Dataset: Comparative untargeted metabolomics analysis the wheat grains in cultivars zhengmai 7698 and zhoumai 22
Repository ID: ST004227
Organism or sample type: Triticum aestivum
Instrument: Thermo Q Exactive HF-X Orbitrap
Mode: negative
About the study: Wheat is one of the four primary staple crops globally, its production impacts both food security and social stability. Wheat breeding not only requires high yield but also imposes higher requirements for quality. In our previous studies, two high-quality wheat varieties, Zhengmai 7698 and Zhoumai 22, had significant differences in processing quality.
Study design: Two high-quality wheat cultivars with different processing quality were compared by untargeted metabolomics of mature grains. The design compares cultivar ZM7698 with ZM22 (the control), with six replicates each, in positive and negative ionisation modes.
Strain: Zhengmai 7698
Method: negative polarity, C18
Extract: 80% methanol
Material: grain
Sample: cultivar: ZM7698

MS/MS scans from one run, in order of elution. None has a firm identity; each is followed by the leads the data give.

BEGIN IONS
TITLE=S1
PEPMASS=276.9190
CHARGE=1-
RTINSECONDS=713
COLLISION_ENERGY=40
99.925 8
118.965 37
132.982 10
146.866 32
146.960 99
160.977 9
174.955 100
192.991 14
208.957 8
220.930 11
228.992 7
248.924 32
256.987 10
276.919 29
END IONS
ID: Likely inorganic or metal-containing ion. Estimated probability 0.65.

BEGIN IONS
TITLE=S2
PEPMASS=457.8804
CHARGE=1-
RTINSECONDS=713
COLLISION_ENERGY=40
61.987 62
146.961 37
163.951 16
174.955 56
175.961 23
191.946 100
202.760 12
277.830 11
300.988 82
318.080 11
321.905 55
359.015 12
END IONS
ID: Likely inorganic or metal-containing ion. Estimated probability 0.80.

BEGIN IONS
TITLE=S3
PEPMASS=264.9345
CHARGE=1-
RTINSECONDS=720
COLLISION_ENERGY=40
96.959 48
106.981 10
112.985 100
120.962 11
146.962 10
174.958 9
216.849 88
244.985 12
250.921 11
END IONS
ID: Likely inorganic or metal-containing ion. Estimated probability 0.65.
